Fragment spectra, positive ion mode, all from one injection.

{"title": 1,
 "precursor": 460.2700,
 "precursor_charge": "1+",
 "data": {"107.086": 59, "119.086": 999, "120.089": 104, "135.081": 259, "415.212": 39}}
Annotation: C26H38NO6+; most likely C26H34O6 as [M+NH4]+. No structure assigned. This scan alone may not settle the call. RT 4.9 min.

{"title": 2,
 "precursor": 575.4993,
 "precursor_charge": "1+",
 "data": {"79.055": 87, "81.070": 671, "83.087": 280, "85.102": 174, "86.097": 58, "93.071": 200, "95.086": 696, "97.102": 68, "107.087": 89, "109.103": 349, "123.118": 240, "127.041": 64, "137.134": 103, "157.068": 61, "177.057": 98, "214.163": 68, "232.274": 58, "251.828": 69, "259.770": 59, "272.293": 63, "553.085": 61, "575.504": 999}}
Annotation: Small ions: 95.086 C7H11+, 93.071 C7H9+, 85.102 C6H13+, 81.070 C6H9+, 79.055 C6H7+. RT 4.7 min.

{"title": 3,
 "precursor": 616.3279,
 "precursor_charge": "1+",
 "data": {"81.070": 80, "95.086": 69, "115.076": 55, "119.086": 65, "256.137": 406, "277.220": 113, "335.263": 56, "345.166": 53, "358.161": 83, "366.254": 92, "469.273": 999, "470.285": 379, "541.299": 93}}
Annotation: Tentative composition C28H51NNaO12+. Another ion of the same compound would help confirm this. RT 4.6 min.

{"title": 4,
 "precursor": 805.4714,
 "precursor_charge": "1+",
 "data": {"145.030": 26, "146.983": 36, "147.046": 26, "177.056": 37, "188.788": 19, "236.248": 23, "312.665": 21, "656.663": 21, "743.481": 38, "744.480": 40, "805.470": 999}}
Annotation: Tentative composition C42H70NaO13+. Another ion of the same compound would help confirm this. RT 4.6 min.

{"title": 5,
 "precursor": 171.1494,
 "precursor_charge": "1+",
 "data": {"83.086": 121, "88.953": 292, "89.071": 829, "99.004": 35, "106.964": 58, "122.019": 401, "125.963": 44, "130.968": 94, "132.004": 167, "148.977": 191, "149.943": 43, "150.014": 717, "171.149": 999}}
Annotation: Tentative composition C9H19N2O+. The call may need more than this one scan. RT 4.6 min.

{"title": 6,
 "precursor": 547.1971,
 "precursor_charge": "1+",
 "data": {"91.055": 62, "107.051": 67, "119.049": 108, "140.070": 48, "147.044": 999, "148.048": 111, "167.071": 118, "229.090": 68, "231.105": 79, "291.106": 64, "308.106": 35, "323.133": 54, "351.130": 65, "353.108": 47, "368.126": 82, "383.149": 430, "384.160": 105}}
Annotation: C31H31O9+; most likely C31H30O9 as [M+H]+. No structure assigned. RT 4.6 min.

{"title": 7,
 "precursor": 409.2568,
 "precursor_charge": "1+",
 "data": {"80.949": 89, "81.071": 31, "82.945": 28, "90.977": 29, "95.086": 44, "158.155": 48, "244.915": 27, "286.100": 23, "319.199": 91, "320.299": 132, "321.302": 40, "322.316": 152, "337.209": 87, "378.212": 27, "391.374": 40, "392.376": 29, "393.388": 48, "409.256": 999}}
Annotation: Tentative composition C23H37O6+. This scan alone may not settle the call. RT 4.6 min.

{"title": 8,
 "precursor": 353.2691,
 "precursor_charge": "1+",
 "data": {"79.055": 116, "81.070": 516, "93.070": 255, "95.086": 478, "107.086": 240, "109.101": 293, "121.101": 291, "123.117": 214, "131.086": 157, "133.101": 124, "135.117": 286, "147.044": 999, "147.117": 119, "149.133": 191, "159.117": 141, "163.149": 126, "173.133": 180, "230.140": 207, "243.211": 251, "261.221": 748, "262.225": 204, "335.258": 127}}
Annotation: Losses from the precursor: H2O to 335.258. C21H37O4+; most likely C21H36O4 as [M+H]+. No structure assigned. RT 4.8 min.

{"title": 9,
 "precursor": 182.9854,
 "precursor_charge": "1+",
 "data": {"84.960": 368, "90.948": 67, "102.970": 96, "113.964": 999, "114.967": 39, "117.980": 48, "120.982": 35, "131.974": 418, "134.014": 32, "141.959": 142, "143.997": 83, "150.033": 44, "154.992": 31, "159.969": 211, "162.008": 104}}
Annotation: Likely inorganic or metal-containing ion. RT 4.6 min.

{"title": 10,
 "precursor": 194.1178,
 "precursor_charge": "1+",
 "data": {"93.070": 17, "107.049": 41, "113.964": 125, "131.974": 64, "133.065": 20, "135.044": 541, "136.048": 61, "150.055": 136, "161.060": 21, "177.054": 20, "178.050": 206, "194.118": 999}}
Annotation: Losses from the precursor: C3H9N to 135.044. C11H16NO2+; most likely C11H15NO2 as [M+H]+. No structure assigned. RT 4.7 min.

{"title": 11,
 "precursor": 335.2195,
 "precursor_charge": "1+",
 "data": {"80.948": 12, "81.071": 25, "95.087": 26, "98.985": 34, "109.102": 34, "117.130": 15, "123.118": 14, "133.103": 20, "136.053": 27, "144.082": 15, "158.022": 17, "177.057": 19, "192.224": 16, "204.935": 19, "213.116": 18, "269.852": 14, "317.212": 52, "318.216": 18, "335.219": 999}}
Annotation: Small ions: 95.087 C7H11+, 81.071 C6H9+. RT 4.7 min.

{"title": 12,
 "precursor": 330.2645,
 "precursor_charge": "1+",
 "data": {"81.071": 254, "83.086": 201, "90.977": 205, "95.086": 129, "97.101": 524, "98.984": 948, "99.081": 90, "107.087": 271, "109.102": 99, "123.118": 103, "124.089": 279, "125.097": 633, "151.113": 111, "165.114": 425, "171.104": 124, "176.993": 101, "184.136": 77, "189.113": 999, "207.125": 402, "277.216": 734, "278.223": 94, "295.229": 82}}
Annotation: Tentative composition C18H36NO4+. RT 4.7 min.

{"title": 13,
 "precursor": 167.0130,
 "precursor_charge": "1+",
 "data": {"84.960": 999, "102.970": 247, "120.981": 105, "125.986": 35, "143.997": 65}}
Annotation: Likely inorganic or metal-containing ion. RT 4.7 min.

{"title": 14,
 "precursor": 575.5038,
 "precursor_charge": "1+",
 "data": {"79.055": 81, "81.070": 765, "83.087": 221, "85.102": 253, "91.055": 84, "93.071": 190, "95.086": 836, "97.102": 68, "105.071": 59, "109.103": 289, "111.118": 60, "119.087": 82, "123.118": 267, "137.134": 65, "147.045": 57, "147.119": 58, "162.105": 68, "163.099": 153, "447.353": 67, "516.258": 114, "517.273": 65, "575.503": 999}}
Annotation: Tentative composition C37H67O4+. The call may need more than this one scan. RT 4.8 min.

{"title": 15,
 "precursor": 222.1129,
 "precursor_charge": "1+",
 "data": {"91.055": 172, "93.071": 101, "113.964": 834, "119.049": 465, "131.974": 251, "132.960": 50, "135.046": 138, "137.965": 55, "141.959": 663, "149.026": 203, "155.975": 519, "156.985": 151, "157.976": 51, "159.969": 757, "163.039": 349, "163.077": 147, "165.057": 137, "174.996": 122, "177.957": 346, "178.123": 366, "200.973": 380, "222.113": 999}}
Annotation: Losses from the precursor: CO2 to 178.123, C3H9N to 163.039, C5H7NO3 to 93.071. Tentative composition C12H16NO3+. This scan alone may not settle the call. Much of the strong signal is not assigned to this ion. RT 4.7 min.

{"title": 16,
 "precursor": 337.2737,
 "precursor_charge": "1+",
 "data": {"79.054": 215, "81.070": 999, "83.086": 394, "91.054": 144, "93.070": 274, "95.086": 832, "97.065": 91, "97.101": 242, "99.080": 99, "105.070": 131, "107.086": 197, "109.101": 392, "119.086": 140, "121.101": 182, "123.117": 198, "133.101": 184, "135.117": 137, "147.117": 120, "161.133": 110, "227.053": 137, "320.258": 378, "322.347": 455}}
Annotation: Small ions: 109.101 C8H13+, 95.086 C7H11+, 93.070 C7H9+, 83.086 C6H11+, 81.070 C6H9+. RT 4.9 min.

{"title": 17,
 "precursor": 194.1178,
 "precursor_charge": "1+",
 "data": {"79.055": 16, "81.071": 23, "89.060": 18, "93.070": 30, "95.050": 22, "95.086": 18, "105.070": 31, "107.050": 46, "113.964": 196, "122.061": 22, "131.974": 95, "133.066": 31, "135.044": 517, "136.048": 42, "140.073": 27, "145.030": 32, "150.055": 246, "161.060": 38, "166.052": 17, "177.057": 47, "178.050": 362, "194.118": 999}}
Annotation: Losses from the precursor: C3H9N to 135.044. C11H16NO2+; most likely C11H15NO2 as [M+H]+. No structure assigned. RT 4.8 min.

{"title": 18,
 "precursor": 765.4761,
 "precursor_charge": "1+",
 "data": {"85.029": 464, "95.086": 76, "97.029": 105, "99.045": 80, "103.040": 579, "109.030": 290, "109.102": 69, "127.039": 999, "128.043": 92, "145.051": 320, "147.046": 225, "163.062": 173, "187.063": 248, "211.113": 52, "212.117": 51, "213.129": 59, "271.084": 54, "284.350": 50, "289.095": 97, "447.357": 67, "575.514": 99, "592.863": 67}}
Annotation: Small ions: 109.102 C8H13+, 97.029 C5H5O2+, 95.086 C7H11+, 85.029 C4H5O2+. RT 4.6 min.

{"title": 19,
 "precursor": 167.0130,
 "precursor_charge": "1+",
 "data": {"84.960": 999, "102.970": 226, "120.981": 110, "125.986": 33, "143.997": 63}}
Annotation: Likely inorganic or metal-containing ion. RT 4.6 min.

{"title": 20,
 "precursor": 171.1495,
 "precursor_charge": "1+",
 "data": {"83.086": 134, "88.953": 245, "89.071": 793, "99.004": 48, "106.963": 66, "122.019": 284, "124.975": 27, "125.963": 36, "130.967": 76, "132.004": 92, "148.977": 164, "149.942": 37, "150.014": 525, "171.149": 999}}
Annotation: Tentative composition C9H19N2O+. This scan alone may not settle the call. RT 4.7 min.

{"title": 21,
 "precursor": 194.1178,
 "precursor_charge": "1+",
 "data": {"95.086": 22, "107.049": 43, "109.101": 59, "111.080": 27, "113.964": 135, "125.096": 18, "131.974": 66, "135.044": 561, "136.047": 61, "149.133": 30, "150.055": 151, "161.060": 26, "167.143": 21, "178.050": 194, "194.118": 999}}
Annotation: Losses from the precursor: C3H9N to 135.044. C11H16NO2+; most likely C11H15NO2 as [M+H]+. No structure assigned. RT 4.6 min.

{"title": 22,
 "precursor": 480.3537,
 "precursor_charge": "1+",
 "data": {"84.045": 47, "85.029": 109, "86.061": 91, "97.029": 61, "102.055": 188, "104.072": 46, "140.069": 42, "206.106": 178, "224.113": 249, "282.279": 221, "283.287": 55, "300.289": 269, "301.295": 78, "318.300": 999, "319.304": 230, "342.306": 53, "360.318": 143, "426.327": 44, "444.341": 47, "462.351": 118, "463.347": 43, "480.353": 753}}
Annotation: Losses from the precursor: C6H10O5 to 318.300, C6H12O6 to 300.289. A weak lead: HexSPB 18:0;O3, C24H49NO8, [M+H]+. RT 4.6 min.

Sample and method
Organism or sample type: Zea mays with Bacillus subtilis
Acquired on: Q-Exactive
Preparation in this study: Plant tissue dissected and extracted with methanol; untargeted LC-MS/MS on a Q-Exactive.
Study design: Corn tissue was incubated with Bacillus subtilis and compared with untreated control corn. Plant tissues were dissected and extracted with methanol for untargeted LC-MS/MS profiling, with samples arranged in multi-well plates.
Treatment: Bacillus subtilis inoculation
Material: corn plant tissue
Extract: methanol
Study: Corn-Bacillus Interaction V
Keywords: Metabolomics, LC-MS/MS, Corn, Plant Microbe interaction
